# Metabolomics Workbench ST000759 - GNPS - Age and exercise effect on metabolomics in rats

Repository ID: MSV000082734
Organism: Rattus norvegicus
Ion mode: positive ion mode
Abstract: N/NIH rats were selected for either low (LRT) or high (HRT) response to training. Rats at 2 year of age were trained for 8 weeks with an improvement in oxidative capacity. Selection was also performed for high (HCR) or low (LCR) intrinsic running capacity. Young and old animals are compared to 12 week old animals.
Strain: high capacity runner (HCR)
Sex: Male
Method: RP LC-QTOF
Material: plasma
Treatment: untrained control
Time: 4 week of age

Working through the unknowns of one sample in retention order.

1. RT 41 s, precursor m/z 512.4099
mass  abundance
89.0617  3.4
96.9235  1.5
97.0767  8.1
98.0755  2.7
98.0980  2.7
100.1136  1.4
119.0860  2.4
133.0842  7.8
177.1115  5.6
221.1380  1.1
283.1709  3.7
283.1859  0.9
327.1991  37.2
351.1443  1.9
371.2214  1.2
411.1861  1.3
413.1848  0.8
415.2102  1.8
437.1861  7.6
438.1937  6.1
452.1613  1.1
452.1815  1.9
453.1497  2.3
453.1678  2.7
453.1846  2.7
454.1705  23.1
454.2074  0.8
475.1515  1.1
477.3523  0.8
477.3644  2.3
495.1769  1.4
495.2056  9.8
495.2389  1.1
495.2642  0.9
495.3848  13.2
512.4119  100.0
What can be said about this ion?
Fragment formulas: 495.3848 C33H51O3+, 283.1709 C19H23O2+, 119.0860 C9H11+. Ion formula C33H54NO3+; adduct and structure open.

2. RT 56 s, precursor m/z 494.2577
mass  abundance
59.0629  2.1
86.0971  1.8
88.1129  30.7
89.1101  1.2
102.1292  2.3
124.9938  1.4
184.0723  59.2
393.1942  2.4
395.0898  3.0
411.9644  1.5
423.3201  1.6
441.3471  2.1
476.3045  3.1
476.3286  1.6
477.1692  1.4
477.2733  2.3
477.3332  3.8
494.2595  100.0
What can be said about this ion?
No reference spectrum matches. Ranked ion formulas (unconfirmed): C26H40NO6S+ (score 0.10, explains 46%). Low-mass fragments fit 88.1129 C5H14N+.

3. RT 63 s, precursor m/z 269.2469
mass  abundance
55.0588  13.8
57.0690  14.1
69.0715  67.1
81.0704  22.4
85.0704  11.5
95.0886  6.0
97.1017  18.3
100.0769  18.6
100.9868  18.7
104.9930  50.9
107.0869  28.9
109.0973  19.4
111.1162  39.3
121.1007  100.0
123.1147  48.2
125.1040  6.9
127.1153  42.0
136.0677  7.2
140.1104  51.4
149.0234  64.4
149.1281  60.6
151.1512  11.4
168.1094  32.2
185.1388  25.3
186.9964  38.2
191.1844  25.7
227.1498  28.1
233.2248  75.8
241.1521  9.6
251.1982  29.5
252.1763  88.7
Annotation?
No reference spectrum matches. No confident formula. Low-mass fragments fit 111.1162 C8H15+, 97.1017 C7H13+, 81.0704 C6H9+, 57.0690 C4H9+.

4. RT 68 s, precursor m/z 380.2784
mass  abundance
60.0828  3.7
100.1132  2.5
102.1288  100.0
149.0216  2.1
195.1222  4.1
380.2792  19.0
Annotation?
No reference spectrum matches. Ranked ion formulas (unconfirmed): C22H38NO4+ (score 0.76, explains 64%). If right, neutral C22H37NO4, [M+H]+. Low-mass fragments fit 102.1288 C6H16N+.

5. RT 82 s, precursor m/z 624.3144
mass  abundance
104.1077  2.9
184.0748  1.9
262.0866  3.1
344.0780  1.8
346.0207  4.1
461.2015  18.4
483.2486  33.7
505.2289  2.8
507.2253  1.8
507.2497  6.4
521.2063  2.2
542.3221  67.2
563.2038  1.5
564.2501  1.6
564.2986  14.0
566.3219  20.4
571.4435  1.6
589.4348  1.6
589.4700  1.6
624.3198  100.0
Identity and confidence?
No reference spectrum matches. Ranked ion formulas (unconfirmed): C35H46NO9+ (score 0.16, explains 85%).

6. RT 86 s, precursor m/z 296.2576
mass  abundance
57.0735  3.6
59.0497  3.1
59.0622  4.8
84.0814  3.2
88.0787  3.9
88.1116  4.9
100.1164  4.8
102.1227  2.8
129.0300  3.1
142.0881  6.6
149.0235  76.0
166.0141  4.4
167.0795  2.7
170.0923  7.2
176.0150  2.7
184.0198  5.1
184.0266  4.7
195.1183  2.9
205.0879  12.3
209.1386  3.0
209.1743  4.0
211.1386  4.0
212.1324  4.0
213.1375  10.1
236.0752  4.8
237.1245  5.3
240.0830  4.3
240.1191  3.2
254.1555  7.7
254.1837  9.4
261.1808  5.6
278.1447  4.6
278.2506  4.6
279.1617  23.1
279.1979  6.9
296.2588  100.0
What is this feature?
Best ion formula, uncertain: C18H34NO2+.

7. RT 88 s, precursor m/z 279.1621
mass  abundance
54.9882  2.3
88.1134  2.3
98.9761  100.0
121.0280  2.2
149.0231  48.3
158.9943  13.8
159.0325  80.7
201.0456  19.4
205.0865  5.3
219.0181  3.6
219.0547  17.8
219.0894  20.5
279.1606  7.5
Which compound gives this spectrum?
Likely calcium adduct ion: CaC13H28O2Na+. Confidence 0.75.

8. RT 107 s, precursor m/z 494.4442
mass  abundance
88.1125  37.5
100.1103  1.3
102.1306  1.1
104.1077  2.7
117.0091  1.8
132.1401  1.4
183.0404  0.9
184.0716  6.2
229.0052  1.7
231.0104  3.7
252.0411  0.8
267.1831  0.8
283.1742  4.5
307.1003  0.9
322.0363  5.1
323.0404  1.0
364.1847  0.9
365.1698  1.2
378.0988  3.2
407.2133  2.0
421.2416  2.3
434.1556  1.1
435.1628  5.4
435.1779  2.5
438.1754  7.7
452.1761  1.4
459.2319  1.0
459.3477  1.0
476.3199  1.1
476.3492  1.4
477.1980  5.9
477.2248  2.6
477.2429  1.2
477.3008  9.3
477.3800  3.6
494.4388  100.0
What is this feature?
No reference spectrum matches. No confident formula. Low-mass fragments fit 104.1077 C5H14NO+, 88.1125 C5H14N+.

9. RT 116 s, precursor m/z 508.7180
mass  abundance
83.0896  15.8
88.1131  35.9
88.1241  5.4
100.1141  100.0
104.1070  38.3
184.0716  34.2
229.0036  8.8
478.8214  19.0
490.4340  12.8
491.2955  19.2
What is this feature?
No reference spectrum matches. No confident formula. Low-mass fragments fit 104.1070 C5H14NO+, 88.1131 C5H14N+. Often a marker: 104.1070 (choline); isomers are possible.

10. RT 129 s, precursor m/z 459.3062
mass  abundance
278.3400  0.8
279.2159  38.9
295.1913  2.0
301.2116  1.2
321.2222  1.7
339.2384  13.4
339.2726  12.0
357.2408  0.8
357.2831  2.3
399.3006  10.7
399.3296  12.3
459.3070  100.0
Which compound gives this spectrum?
Ion formula C23H48KO6+; adduct and structure open. Another ion of the same compound would help confirm this.

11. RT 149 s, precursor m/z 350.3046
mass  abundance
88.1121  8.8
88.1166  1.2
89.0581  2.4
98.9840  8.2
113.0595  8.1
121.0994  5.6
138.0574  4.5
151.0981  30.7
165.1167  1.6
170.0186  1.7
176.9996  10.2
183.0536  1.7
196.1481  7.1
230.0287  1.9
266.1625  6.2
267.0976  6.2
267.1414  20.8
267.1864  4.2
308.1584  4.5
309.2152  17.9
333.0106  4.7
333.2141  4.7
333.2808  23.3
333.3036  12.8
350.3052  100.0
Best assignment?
Fragments: 333.2808 C22H37O2+, 88.1121 C5H14N+. Ion formula C22H40NO2+; adduct and structure open.

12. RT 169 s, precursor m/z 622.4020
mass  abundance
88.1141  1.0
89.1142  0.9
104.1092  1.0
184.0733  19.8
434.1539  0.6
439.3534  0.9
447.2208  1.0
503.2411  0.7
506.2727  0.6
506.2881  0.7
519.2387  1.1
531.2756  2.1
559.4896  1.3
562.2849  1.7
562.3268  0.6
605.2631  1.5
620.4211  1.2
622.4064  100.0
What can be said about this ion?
Tentatively the lipid PC 23:1;O (C31H60NO9P, [M+H]+). A better scan would help confirm this. Confidence 0.64.

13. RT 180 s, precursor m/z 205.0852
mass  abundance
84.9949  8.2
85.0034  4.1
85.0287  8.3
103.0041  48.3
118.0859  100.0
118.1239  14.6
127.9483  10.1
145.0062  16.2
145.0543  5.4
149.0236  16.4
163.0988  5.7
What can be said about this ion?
Best ion formula, uncertain: C12H13O3+. This spectrum alone may not be enough to confirm it. Some main peaks are unassigned, so the spectrum may be mixed.

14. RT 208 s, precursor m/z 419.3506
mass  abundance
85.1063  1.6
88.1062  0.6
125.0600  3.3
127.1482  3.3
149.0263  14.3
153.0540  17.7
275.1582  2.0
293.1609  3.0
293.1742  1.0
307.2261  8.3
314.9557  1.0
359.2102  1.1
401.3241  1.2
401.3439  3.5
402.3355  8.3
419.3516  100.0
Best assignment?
Fragment formulas: 307.2261 C19H31O3+, 153.0540 C8H9O3+. Best ion formula, uncertain: C27H47O3+. Confidence 0.79.

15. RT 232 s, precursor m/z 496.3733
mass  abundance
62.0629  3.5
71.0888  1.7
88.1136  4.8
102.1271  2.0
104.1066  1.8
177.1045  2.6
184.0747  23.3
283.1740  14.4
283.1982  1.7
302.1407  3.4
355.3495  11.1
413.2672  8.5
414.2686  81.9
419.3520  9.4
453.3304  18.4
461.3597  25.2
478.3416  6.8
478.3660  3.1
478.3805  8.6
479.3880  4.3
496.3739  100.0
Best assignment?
Best ion formula, uncertain: C25H55NO6P+.

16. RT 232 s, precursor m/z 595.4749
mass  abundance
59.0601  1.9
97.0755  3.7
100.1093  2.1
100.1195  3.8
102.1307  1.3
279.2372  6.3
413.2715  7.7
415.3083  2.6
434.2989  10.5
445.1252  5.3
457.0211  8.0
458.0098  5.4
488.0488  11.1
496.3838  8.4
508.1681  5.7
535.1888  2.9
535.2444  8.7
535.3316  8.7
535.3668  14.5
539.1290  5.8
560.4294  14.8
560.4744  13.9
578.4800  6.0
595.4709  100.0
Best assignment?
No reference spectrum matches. No confident formula. Low-mass fragments fit 97.0755 C5H9N2+, 59.0601 C2H7N2+.
